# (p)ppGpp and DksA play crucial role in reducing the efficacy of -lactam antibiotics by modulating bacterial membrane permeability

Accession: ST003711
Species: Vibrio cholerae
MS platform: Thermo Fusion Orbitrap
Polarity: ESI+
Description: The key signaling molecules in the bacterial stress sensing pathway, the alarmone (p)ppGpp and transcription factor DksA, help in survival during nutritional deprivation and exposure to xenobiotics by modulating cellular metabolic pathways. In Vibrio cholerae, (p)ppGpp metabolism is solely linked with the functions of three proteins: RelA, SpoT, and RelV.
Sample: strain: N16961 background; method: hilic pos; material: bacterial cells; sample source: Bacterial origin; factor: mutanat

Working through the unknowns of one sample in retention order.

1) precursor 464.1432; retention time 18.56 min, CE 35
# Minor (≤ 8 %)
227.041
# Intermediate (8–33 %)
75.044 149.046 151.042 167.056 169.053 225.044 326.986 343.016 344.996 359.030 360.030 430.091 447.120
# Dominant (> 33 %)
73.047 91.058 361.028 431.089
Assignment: Formula: undetermined. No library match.

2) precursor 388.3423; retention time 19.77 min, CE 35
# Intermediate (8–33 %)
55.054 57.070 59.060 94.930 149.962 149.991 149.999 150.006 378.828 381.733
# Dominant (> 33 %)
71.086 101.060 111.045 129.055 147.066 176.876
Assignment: Likely Di(2-ethylhexyl) adipate, CCCCC(CC)COC(=O)CCCCC(=O)OCC(CC)CCCC (C22H42O4, [M+NH4]+). Likely class: Fatty Acyls.
Assigned peaks: 55.054 = C4H7+; 57.070 = C4H9+ (piece *CCCC); 71.086 = C5H11+; 101.060 = C5H9O2+; 111.045 = C6H7O2+; 129.055 = C6H9O3+; 147.066 = C6H11O4+
Possible structures for C22H42O4 [M+NH4]+ (probability): Di(2-ethylhexyl) adipate, CCCCC(CC)COC(=O)CCCCC(=O)OCC(CC)CCCC, p=84%; not listed, p=16%

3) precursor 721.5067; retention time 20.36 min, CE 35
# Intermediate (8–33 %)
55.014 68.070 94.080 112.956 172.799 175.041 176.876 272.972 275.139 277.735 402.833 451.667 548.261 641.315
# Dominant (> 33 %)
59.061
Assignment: Ion formula probably C44H70N2O4P+. Another ion of the same compound would help confirm this. Some main peaks are unassigned, so the spectrum may be mixed.
